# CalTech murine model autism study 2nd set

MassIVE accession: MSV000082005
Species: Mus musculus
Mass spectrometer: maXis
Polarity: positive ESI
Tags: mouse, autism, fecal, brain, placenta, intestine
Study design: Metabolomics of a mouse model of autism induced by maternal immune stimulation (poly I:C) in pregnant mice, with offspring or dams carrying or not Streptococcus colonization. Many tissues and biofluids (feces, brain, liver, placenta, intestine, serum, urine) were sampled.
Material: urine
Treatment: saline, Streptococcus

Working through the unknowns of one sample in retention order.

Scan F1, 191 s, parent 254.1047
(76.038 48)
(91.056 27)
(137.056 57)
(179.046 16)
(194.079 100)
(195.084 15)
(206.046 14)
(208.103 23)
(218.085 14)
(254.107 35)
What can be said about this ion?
Best ion formula, uncertain: C12H16NO5+. This scan alone may not settle the call.

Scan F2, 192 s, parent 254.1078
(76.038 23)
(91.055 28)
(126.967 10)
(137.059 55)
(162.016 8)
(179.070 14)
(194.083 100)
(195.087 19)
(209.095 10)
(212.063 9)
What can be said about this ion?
No confident formula. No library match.

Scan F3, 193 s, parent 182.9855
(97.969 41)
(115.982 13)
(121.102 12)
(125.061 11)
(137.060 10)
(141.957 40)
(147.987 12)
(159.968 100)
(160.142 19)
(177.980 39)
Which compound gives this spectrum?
Likely inorganic or metal-containing ion. Confidence 0.80.

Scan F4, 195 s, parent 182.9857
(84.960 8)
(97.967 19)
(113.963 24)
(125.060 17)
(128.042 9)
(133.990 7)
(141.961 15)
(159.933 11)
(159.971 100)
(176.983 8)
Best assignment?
Likely inorganic or metal-containing ion. Confidence 0.80.

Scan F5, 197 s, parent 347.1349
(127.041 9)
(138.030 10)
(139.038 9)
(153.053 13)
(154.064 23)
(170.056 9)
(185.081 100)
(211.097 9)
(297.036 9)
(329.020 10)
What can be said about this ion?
C15H23O9+; most likely C15H22O9 as [M+H]+. No structure assigned. Confidence 0.81.
Fragment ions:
- 154.064: C8H10O3+•
- 185.081: C9H13O4+
- 211.097: C11H15O4+

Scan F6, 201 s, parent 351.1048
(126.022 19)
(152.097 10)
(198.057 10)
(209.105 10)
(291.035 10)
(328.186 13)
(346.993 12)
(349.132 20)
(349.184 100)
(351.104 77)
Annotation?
Best ion formula, uncertain: C15H20NaO8+. This scan alone may not settle the call. Some main peaks are unassigned, so the spectrum may be mixed.

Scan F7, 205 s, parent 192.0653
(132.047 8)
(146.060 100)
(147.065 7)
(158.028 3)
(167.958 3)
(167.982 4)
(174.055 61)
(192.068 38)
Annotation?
C10H10NO3+; most likely C10H9NO3 as [M+H]+. No structure assigned. This scan alone may not settle the call. Confidence 0.81.
Fragment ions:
- 146.060: C9H8NO+
- 174.055: C10H8NO2+
- 192.068: C10H10NO3+ (precursor)
Candidates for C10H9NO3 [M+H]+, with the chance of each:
- 5-hydroxyindole-3-acetic acid, O=C(O)Cc1c[nH]c2ccc(O)cc12, p=0.27
- something else, p=0.73

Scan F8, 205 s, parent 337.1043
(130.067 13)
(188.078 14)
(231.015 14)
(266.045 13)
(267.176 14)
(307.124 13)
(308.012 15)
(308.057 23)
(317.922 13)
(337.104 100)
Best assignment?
Ion formula C18H18NaO5+; adduct and structure open. Another ion of the same compound would help confirm this. Some main peaks are unassigned, so the spectrum may be mixed.

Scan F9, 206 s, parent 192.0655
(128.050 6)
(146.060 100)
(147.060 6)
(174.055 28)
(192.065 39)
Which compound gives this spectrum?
Tentatively (2-oxo-2,3-dihydro-1H-indol-3-yl)acetic acid, O=C(O)CC1C(O)=Nc2ccccc21 or a related isomer (C10H9NO3, [M+H]+). Confidence 0.69.
Fragment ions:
- 128.050: C9H6N+
- 146.060: C9H8NO+
- 174.055: C10H8NO2+
- 192.065: C10H10NO3+ (precursor)
Candidates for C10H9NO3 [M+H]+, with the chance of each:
- (2-oxo-2,3-dihydro-1H-indol-3-yl)acetic acid, O=C(O)CC1C(O)=Nc2ccccc21, p=0.39
- 4-hydroxy-1,2-dihydroquinoline-2-carboxylic acid, O=C(O)C1C=C(O)c2ccccc2N1, p=0.03
- something else, p=0.58

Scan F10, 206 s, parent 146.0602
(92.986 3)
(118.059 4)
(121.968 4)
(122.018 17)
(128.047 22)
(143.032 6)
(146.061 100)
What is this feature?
Ion formula C9H8NO+; adduct and structure open. Possibly formed in the source.

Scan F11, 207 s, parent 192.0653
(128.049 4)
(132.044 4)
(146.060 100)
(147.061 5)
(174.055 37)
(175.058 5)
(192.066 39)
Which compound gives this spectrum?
Tentatively (2-oxo-2,3-dihydro-1H-indol-3-yl)acetic acid, O=C(O)CC1C(O)=Nc2ccccc21 or a related isomer (C10H9NO3, [M+H]+). Confidence 0.69.
Fragment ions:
- 132.044: C8H6NO+
- 146.060: C9H8NO+
- 174.055: C10H8NO2+
- 192.066: C10H10NO3+ (precursor)
Candidates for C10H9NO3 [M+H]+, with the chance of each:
- (2-oxo-2,3-dihydro-1H-indol-3-yl)acetic acid, O=C(O)CC1C(O)=Nc2ccccc21, p=0.39
- 4-hydroxy-1,2-dihydroquinoline-2-carboxylic acid, O=C(O)C1C=C(O)c2ccccc2N1, p=0.03
- something else, p=0.58

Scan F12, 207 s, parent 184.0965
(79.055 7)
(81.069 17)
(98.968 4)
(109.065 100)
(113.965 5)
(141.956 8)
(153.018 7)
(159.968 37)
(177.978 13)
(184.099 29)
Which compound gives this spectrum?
Best ion formula, uncertain: C9H14NO3+. Confidence 0.77.
Fragment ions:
- 79.055: C6H7+
- 81.069: C6H9+
- 109.065: C7H9O+
- 184.099: C9H14NO3+ (precursor)

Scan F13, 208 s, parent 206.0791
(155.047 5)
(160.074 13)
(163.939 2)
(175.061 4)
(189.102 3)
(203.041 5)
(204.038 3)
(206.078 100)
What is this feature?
C9H13NNaO3+; most likely C9H13NO3 as [M+Na]+. No structure assigned.

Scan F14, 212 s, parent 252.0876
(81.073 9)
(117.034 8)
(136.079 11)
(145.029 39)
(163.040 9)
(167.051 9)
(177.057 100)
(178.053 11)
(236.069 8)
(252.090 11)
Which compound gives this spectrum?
Best ion formula, uncertain: C12H14NO5+. This scan alone may not settle the call. Some main peaks are unassigned, so the spectrum may be mixed.

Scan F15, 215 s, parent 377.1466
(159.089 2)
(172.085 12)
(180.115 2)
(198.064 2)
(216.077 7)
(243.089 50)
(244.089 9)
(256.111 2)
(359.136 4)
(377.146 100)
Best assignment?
[M+H]+ of C17H20N4O6; best candidate, uncertain: Riboflavin, Cc1cc2nc3c(=O)[nH]c(=O)nc-3n(CC(O)C(O)C(O)CO)c2cc1C. Confidence 0.54.
Fragment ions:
- 216.077: C11H10N3O2+
- 243.089: C12H11N4O2+
- 244.089: C16H10N3+
- 359.136: C17H19N4O5+
- 377.146: C17H21N4O6+ (precursor)
Candidates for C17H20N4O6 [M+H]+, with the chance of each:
- Riboflavin, Cc1cc2nc3c(=O)[nH]c(=O)nc-3n(CC(O)C(O)C(O)CO)c2cc1C, p=0.54
- something else, p=0.46

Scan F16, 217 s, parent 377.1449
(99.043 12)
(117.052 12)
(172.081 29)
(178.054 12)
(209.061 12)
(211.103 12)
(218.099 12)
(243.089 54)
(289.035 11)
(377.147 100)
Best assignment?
[M+H]+ of C17H20N4O6; best candidate, uncertain: Riboflavin, Cc1cc2nc3c(=O)[nH]c(=O)nc-3n(CC(O)C(O)C(O)CO)c2cc1C. Confidence 0.61.
Fragment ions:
- 209.061: C14H9O2+
- 211.103: C5H15N4O5+
- 243.089: C12H11N4O2+
- 289.035: C12H7N3O6+•
- 377.147: C17H21N4O6+ (precursor)
Candidates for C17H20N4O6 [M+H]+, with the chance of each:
- Riboflavin, Cc1cc2nc3c(=O)[nH]c(=O)nc-3n(CC(O)C(O)C(O)CO)c2cc1C, p=0.61
- Cc1ccc2c(nc3c(=O)[nH]c(=O)nc-3n2CC(O)C(O)C(O)CO)c1C, p=0.09
- something else, p=0.30

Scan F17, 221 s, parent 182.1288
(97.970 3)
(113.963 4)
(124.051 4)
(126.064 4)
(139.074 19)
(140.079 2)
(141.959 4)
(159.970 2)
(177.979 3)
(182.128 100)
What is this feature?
Best ion formula, uncertain: C9H16N3O+. Confidence 0.67.
Fragment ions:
- 124.051: C5H6N3O+
- 139.074: C6H9N3O+•
- 182.128: C9H16N3O+ (precursor)

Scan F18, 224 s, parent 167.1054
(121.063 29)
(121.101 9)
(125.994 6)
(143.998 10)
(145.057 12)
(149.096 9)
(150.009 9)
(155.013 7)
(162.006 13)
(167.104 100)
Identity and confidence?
Neutral losses: CH2O2 to 121.101, C2H6O to 121.063. No confident formula. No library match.

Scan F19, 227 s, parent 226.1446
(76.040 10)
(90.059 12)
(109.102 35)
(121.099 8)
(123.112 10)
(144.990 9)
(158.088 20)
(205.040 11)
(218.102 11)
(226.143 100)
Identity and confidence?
Best ion formula, uncertain: C12H20NO3+.

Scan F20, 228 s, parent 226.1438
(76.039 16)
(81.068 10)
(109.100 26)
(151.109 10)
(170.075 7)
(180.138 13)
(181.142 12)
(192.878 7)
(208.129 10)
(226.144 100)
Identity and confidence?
C12H20NO3+; most likely C12H19NO3 as [M+H]+. No structure assigned.

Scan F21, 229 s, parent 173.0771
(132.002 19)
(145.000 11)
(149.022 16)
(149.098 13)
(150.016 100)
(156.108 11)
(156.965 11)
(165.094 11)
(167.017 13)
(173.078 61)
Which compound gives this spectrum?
No confident formula. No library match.

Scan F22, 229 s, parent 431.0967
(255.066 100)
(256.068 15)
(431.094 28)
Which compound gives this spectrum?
C21H19O10+; most likely C21H18O10 as [M+H]+. No structure assigned. This scan alone may not settle the call. Confidence 0.84.
Fragment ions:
- 255.066: C15H11O4+
- 431.094: C21H19O10+ (precursor)
Candidates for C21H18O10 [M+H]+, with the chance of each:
- daidzein-7-o-glucuronide, O=C(O)C1OC(Oc2ccc3c(=O)c(-c4ccc(O)cc4)coc3c2)C(O)C(O)C1O, p=0.37
- Daidzein 4'-O-glucuronide, O=C(O)C1OC(Oc2ccc(-c3coc4cc(O)ccc4c3=O)cc2)C(O)C(O)C1O, p=0.04
- something else, p=0.59

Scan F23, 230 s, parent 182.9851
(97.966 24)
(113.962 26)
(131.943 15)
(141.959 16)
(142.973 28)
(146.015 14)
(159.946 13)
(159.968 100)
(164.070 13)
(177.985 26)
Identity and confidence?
Likely inorganic or metal-containing ion. This scan alone may not settle the call. Confidence 0.77.

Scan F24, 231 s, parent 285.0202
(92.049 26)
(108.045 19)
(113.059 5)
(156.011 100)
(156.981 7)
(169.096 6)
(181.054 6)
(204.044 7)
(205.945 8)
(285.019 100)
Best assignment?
[M+H]+ of C10H9ClN4O2S; probably Sulfachloropyridazine, Nc1ccc(S(=O)(=O)Nc2ccc(Cl)nn2)cc1 or a near isomer. Confidence 0.90.
Fragment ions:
- 92.049: C6H6N+
- 108.045: C6H6NO+
- 113.059: C6H9O2+
- 285.019: C10H10ClN4O2S+ (precursor)
Candidates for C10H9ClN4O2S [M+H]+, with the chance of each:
- Sulfachloropyridazine, Nc1ccc(S(=O)(=O)Nc2ccc(Cl)nn2)cc1, p=0.43
- Sulfaclozine, Nc1ccc(S(=O)(=O)Nc2cncc(Cl)n2)cc1, p=0.04
- something else, p=0.53

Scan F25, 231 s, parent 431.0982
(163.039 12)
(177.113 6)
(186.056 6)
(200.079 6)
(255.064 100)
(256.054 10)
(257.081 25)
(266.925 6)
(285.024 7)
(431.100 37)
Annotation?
Best ion formula, uncertain: C21H19O10+. Confidence 0.82.
Fragment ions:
- 163.039: C9H7O3+
- 255.064: C15H11O4+
- 257.081: C15H13O4+
- 285.024: C11H9O9+
- 431.100: C21H19O10+ (precursor)

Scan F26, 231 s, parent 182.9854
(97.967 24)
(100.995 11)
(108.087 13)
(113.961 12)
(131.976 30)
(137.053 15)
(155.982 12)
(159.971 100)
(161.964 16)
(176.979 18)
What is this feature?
Likely inorganic or metal-containing ion. This scan alone may not settle the call. Confidence 0.77.

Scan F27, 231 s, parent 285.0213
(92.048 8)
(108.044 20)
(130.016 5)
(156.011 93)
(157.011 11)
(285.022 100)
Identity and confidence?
[M+H]+ of C10H9ClN4O2S; best candidate, uncertain: Sulfachloropyridazine, Nc1ccc(S(=O)(=O)Nc2ccc(Cl)nn2)cc1. Likely class: Benzene and substituted derivatives. This scan alone may not settle the call. Confidence 0.53.
Fragment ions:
- 108.044: C6H6NO+
- 130.016: C4H5ClN3+
- 156.011: C6H6NO2S+
- 285.022: C10H10ClN4O2S+ (precursor)
Candidates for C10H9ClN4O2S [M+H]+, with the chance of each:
- Sulfachloropyridazine, Nc1ccc(S(=O)(=O)Nc2ccc(Cl)nn2)cc1, p=0.53
- Sulfaclozine, Nc1ccc(S(=O)(=O)Nc2cncc(Cl)n2)cc1, p=0.31
- sulfachlorpyrazine, Nc1ccc(S(=O)(=O)Nc2cnc(Cl)cn2)cc1, p=0.03
- something else, p=0.13

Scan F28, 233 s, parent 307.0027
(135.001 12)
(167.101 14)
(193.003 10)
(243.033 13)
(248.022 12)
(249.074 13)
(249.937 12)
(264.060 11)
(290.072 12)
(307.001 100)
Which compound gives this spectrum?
Ion formula C10H9ClN4NaO2S+; adduct and structure open. Another ion of the same compound would help confirm this.

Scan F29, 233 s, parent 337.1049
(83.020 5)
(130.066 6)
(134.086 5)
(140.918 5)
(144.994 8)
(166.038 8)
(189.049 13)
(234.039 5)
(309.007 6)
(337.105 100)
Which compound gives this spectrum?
Best ion formula, uncertain: C20H17O5+. This scan alone may not settle the call.

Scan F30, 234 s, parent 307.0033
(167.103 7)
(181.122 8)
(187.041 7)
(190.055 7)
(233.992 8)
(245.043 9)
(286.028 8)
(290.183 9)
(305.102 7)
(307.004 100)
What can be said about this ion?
Ion formula C10H9ClN4NaO2S+; adduct and structure open. Another ion of the same compound would help confirm this.

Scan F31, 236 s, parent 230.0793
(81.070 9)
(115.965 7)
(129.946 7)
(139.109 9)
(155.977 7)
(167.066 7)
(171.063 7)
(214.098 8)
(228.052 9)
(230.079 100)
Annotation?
Ion formula C11H13NNaO3+; adduct and structure open. Another ion of the same compound would help confirm this.

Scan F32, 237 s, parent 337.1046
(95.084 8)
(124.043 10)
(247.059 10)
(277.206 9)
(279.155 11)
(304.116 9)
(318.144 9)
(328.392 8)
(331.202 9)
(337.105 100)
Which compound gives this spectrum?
Best ion formula, uncertain: C20H17O5+. This scan alone may not settle the call.

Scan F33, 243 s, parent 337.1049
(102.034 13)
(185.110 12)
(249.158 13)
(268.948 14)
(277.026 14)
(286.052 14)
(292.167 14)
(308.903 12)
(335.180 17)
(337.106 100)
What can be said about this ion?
Best ion formula, uncertain: C20H17O5+. This scan alone may not settle the call. Some main peaks are unassigned, so the spectrum may be mixed.

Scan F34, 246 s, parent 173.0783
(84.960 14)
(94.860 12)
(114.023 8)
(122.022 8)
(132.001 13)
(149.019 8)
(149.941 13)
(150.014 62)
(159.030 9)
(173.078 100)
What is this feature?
Best ion formula, uncertain: C6H14NaO4+. The call may need more than this one scan. Some main peaks are unassigned, so the spectrum may be mixed.
